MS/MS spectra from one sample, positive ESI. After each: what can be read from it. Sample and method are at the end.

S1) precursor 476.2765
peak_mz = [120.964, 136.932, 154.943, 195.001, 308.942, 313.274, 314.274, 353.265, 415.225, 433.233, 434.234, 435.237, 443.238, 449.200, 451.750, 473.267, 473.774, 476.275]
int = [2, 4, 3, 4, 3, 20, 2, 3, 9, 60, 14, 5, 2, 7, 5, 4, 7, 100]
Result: Likely the lipid LPE 16:0 (C21H44NO7P, [M+Na]+). Observed at 8.4 min.
Fragment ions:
476.275 C21H44NNaO7P+ precursor
433.233 C19H39NaO7P+ (C2H5N lost)
415.225 C19H37NaO6P+ (C2H7NO lost)
313.274 C19H37O3+ (C2H7NNaO4P lost)

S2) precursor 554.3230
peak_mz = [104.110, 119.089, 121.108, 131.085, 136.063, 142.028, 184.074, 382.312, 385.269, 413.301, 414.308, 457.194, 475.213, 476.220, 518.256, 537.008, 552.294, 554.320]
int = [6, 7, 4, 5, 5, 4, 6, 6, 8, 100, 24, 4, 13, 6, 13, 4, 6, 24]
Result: Ion formula C29H49NO7P+; adduct and structure open. This scan alone may not settle the call. Observed at 8.6 min.

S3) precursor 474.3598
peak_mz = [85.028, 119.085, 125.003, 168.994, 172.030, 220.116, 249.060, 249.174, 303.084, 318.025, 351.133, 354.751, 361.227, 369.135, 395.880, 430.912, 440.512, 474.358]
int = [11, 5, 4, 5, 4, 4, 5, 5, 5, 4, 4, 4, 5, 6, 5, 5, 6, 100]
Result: Best ion formula, uncertain: C29H48NO4+. This scan alone may not settle the call. Observed at 8.7 min.

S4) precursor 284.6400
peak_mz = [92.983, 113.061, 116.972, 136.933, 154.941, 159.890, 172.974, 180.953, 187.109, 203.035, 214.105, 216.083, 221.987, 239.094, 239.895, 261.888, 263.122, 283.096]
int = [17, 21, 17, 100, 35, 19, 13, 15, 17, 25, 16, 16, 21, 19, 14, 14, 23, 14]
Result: Likely inorganic or metal-containing ion. Observed at 8.8 min.

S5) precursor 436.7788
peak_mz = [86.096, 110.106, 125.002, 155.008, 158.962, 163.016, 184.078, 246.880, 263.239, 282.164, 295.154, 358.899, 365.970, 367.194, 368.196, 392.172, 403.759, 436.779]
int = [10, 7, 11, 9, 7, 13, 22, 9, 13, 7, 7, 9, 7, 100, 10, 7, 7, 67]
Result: No confident match or formula. Observed at 8.9 min.

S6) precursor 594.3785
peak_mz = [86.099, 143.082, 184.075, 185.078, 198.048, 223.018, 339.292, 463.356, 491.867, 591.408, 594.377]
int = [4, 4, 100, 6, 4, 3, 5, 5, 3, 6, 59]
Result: A weak lead: PC 21:1;O, C29H56NO9P, [M+H]+. This scan alone may not settle the call. Observed at 9.0 min.
Fragment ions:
594.377 C29H57NO9P+ precursor
463.356 C25H52O5P+ (C4H5NO4 lost)
184.075 C5H15NO4P+

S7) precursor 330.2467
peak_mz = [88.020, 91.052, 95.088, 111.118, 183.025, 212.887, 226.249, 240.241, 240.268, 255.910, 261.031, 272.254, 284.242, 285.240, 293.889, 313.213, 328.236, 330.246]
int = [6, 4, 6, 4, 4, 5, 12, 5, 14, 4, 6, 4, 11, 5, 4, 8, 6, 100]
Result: Mass differences fit CH2O2 to 284.242. Observed at 9.0 min.

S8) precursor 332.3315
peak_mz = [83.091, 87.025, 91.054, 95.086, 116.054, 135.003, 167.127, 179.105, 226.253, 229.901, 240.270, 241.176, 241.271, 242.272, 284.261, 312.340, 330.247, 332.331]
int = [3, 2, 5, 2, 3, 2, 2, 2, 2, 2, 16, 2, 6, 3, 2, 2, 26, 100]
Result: Ion formula C23H42N+; adduct and structure open. Observed at 9.0 min.

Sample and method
Source: Mus musculus
Acquired on: Bruker impact HD (Q-TOF)
Study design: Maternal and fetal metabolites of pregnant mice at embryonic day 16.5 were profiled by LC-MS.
Sample metadata: time: embryonic day 16.5
Title: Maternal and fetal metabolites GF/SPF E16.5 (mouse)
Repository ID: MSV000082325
